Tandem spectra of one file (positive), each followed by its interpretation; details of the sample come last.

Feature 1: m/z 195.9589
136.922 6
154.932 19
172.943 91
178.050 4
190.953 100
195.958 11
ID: Reads as inorganic or metal-containing ion. It comes off at 0.8 min.

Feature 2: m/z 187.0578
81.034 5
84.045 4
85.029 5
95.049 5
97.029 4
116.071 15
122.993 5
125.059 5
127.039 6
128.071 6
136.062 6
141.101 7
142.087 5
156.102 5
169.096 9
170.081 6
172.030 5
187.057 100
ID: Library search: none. No confident formula. Low-mass fragments fit 136.062 C5H6N5+, 84.045 C4H6NO+. Possible markers: 136.062 (protonated adenine), 84.045 (glutamate or glutamine fragment). It comes off at 0.9 min.

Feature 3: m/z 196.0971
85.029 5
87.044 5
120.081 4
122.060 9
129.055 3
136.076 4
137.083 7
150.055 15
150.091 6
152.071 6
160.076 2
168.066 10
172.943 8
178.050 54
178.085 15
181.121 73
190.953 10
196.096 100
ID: The ion is C10H14NO3+. It comes off at 0.9 min.

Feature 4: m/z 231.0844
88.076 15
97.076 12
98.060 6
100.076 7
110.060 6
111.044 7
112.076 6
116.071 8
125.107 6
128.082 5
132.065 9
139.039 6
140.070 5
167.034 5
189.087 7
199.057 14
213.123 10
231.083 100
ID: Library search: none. No confident formula. Mass differences fit CH4O to 199.057. Low-mass fragments fit 140.070 C7H10NO2+, 139.039 C7H7O3+, 128.082 C5H10N3O+, 112.076 C6H10NO+, 110.060 C6H8NO+, 100.076 C5H10NO+, 98.060 C5H8NO+, 97.076 C5H9N2+, 88.076 C4H10NO+. It comes off at 0.9 min.

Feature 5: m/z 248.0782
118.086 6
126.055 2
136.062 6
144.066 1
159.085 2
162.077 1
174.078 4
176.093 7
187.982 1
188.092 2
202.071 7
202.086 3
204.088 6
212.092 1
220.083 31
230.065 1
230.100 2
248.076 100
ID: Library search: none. Candidate ion formulas, none certain: C10H10N5O3+, score 0.92. Top candidate: [M+H]+ of C10H9N5O3. Assuming C10H10N5O3+: fragment formulas: 220.083 C9H10N5O2+, 204.088 C9H10N5O+, 176.093 C8H10N5+, 174.078 C8H8N5+, 162.077 C7H8N5+, 136.062 C5H6N5+, 126.055 C6H8NO2+. Mass differences fit CO to 220.083, CO2 to 204.088, C2H2O3 to 174.078. It comes off at 0.9 min.

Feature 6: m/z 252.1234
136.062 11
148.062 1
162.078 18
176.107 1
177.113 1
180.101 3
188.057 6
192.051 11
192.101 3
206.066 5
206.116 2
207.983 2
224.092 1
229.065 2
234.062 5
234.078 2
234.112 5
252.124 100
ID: Best ion formula, uncertain: C13H18NO4+. A better scan would help confirm this. It comes off at 0.9 min.

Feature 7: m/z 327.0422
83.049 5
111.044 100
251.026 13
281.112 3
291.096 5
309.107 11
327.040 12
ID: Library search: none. Candidate ion formulas, none certain: C18H12ClO4+, score 0.26. Low-mass fragments fit 111.044 C6H7O2+. It comes off at 0.9 min.

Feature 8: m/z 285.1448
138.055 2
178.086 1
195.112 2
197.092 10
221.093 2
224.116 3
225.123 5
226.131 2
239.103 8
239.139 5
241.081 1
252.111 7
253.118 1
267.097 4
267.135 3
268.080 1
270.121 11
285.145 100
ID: Likely Palythene, CC=CNC1=C(OC)C(=NCC(=O)O)CC(O)(CO)C1 (C13H20N2O5, [M+H]+). It comes off at 1.0 min.
Possible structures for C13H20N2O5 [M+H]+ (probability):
Palythene, CC=CNC1=C(OC)C(=NCC(=O)O)CC(O)(CO)C1 0.73
none of these 0.27
Annotated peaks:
285.145 C13H21N2O5+ precursor
270.121 C12H18N2O5+•
267.135 C13H19N2O4+ (H2O lost)
253.118 C12H17N2O4+ (CH4O lost)
252.111 C12H16N2O4+•
241.081 C10H13N2O5+ (C3H8 lost)
239.139 C12H19N2O3+ (CH2O2 lost)
239.103 C11H15N2O4+ (C2H6O lost)
226.131 C11H18N2O3+•
225.123 C11H17N2O3+ (C2H4O2 lost)
224.116 C11H16N2O3+•
197.092 C9H13N2O3+ (C4H8O2 lost)
195.112 C10H15N2O2+ (C3H6O3 lost)
178.086 C10H12NO2+
138.055 C7H8NO2+

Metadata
Source given for the study: environmental samples
MS platform: Q Exactive
Extract: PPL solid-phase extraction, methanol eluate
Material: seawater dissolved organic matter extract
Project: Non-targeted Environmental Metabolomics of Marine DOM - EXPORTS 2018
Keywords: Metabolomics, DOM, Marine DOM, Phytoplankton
